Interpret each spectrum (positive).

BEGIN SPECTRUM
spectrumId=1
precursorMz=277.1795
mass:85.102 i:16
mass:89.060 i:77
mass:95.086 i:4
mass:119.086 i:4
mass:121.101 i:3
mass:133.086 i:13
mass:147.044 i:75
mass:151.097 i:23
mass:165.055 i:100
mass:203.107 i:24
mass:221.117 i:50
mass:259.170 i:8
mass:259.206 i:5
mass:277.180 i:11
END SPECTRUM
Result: Mass differences fit C4H8 to 221.117. [M+H]+ of C17H24O3; a weak lead is 3,5-Di-tert-butyl-4-hydroxycinnamic acid, (E)-, CC(C)(C)c1cc(C=CC(=O)O)cc(C(C)(C)C)c1O or something close to it. Confidence 0.50. Eluted at 601 s.
Possible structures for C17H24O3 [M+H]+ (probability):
  3,5-Di-tert-butyl-4-hydroxycinnamic acid, (E)-, CC(C)(C)c1cc(C=CC(=O)O)cc(C(C)(C)C)c1O: 17%
  none of these: 83%

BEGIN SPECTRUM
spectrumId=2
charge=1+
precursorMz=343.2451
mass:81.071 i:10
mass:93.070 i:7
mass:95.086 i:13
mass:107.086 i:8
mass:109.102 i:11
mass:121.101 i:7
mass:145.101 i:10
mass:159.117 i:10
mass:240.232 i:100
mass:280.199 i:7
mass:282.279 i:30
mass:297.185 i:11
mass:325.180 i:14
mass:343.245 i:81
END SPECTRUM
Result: Ion formula C17H36NaO5+; adduct and structure open. Another ion of the same compound would help confirm this. Eluted at 602 s.

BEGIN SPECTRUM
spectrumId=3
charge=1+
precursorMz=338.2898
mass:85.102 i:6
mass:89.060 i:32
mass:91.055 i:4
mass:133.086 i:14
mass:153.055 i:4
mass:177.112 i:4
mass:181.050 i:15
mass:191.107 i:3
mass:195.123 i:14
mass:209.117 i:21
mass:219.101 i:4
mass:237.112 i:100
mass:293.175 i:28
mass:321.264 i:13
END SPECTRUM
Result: Mass differences fit NH3 to 321.264. Ion C17H40NO5+, likely [M+NH4]+ of C17H36O5; structure open. Much of the strong signal is not assigned to this ion. Eluted at 602 s.

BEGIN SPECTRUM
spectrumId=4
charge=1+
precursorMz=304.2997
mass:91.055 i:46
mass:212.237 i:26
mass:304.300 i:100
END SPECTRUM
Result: Benzododecinium, CCCCCCCCCCCC[N+](C)(C)Cc1ccccc1 or a close isomer (C21H38N, [M]+). Class: Benzene and substituted derivatives. Confidence 0.97. Eluted at 603 s.
Possible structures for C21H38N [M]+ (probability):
  Benzododecinium, CCCCCCCCCCCC[N+](C)(C)Cc1ccccc1: 97%
  none of these: 3%

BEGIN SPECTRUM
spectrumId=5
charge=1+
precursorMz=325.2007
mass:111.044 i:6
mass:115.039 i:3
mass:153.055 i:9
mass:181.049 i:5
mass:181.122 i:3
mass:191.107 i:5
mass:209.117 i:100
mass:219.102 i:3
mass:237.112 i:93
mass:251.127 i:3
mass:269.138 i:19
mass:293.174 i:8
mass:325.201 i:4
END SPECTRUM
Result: Mass differences fit C4H8 to 269.138. Ion C18H29O5+, likely [M+H]+ of C18H28O5; structure open. Confidence 0.84. Eluted at 604 s.

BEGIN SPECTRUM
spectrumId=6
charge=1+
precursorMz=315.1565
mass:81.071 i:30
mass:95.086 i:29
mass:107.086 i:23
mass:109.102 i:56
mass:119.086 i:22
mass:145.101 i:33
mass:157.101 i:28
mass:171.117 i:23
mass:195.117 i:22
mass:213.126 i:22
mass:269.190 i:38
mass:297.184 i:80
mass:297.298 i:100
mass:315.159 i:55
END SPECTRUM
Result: Ion formula probably C17H24NaO4+. Confidence 0.53. Eluted at 604 s.

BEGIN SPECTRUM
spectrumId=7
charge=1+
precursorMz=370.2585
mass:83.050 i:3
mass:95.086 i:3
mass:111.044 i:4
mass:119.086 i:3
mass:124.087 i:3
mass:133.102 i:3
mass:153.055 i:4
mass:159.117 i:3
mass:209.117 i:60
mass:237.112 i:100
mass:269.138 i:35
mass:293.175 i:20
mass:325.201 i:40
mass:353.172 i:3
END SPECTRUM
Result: Mass differences fit C2H7N to 325.201. Ion formula probably C20H36NO5+. Eluted at 605 s.

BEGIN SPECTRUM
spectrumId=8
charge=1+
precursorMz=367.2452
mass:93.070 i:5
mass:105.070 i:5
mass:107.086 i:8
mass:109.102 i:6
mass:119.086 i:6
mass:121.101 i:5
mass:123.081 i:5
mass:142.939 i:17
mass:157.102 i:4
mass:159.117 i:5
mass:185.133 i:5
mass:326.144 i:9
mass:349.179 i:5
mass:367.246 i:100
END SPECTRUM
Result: Ion formula C19H36NaO5+; adduct and structure open. Another ion of the same compound would help confirm this. Confidence 0.95. Eluted at 605 s.

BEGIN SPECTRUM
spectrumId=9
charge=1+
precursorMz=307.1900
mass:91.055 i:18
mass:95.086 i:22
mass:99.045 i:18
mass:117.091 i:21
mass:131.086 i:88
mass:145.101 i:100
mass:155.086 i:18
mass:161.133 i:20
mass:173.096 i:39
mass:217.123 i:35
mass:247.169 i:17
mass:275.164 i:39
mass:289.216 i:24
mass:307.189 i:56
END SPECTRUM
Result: Mass differences fit CH4O to 275.164, C2H4O2 to 247.169, C6H10O4 to 161.133. Low-mass fragments fit 161.133 C12H17+, 145.101 C11H13+, 131.086 C10H11+, 117.091 C6H13O2+, 99.045 C5H7O2+, 95.086 C7H11+, 91.055 C7H7+. No formula scored well. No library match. Eluted at 605 s.

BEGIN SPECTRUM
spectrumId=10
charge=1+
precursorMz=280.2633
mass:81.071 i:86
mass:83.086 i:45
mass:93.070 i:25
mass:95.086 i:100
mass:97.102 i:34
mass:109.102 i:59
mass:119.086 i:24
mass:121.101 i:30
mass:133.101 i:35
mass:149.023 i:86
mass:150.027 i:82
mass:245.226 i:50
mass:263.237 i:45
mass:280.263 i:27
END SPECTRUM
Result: Mass differences fit NH3 to 263.237, H2O + NH3 to 245.226. Tentatively the lipid FA 18:2 amide (C18H33NO, [M+H]+). Confidence 0.60. Eluted at 606 s.

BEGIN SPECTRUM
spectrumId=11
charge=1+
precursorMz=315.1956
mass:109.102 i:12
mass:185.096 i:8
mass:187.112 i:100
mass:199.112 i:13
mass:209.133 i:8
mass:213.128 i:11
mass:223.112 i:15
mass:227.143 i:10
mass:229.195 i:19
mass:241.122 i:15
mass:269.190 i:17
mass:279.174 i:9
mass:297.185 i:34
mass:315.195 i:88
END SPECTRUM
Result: Mass differences fit C3H2O3 to 229.195. [M+H]+ of C20H26O3; a weak lead is CC(C)c1ccc2c(c1)C(=O)CC1C(C)(C(=O)O)CCCC21C or something close to it. Confidence 0.56. Eluted at 608 s.
Possible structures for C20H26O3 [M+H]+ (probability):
  CC(C)c1ccc2c(c1)C(=O)CC1C(C)(C(=O)O)CCCC21C: 15%
  none of these: 85%

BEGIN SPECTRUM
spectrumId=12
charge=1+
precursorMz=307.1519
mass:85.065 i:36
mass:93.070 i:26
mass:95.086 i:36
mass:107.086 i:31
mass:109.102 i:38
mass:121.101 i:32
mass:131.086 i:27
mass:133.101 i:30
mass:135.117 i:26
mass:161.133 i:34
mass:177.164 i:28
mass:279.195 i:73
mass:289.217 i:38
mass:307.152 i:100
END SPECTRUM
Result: Ion C15H24NaO5+, likely [M+Na]+ of C15H24O5; structure open. Confidence 0.93. Eluted at 608 s.

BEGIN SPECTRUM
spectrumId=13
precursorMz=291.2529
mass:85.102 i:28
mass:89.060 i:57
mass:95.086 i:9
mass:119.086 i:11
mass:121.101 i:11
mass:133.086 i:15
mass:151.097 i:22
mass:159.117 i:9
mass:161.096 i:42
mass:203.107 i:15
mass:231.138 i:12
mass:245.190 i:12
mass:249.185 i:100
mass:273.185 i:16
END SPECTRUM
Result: Ion C16H35O4+, likely [M+H]+ of C16H34O4; structure open. Eluted at 610 s.

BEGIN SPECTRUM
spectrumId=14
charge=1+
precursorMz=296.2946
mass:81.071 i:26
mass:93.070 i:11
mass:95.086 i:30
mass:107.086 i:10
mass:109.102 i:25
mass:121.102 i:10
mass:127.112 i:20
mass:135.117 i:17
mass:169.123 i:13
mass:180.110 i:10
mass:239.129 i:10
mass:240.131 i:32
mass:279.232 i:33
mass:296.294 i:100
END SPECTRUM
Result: Ion formula probably C19H38NO+. A better scan would help confirm this. Confidence 0.69. Eluted at 612 s.

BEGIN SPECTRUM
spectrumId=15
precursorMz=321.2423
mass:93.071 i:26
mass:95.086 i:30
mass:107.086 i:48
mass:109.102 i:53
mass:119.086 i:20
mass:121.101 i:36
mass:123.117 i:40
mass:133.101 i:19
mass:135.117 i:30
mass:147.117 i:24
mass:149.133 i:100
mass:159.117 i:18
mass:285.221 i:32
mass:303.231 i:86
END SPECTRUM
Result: Ion C20H33O3+, likely [M+H]+ of C20H32O3; structure open. Confidence 0.83. Eluted at 613 s.

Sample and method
Source given for the study: environmental samples
Instrument: Q Exactive
Preparation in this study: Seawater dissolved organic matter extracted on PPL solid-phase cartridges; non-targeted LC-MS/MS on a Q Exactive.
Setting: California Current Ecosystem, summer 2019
Extract: PPL solid-phase extraction
Material: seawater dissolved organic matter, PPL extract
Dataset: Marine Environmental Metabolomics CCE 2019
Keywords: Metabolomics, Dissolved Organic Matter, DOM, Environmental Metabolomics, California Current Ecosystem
